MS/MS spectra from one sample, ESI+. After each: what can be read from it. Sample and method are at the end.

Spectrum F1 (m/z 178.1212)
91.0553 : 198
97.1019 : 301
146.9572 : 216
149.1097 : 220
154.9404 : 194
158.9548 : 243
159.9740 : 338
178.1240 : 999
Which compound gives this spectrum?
Tentative composition C11H16NO+. This scan alone may not settle the call. Eluted at 3.5 min.

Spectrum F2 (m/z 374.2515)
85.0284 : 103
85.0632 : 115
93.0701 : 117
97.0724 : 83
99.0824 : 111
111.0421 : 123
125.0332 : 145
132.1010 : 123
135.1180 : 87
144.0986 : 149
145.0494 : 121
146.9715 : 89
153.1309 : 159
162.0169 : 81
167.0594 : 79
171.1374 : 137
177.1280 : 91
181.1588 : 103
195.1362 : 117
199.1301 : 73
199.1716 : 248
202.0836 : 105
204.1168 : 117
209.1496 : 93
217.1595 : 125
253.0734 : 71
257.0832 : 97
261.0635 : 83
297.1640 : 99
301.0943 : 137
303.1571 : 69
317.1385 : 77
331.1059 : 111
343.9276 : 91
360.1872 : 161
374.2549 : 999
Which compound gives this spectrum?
Fragments with one fitting formula: 135.1180 C10H15+, 93.0701 C7H9+, 85.0284 C4H5O2+. No confident formula. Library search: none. Eluted at 3.4 min.

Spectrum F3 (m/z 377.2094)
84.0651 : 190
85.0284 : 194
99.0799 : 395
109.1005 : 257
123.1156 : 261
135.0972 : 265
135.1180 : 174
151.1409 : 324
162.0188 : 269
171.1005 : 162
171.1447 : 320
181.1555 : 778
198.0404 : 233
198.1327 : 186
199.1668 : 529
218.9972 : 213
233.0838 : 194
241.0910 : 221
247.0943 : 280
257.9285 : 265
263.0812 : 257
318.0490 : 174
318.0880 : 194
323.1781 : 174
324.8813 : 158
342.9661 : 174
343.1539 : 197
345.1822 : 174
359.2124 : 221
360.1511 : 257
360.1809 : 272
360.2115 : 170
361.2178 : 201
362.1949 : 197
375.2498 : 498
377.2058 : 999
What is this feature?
Losses from the precursor: NH3 to 360.1809, CH4O to 345.1822, 3 H2O to 323.1781. Fragments with one fitting formula: 135.1180 C10H15+, 85.0284 C4H5O2+. No confident formula. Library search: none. Eluted at 3.4 min.

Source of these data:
Sample origin: Homo sapiens
Instrument: maXis
Clinical group: healthy
Material: skin swab, Armpit
Treatment: common beauty products applied
Time: week 4
Method: C18 positive ESI, maXis Q-TOF
Title: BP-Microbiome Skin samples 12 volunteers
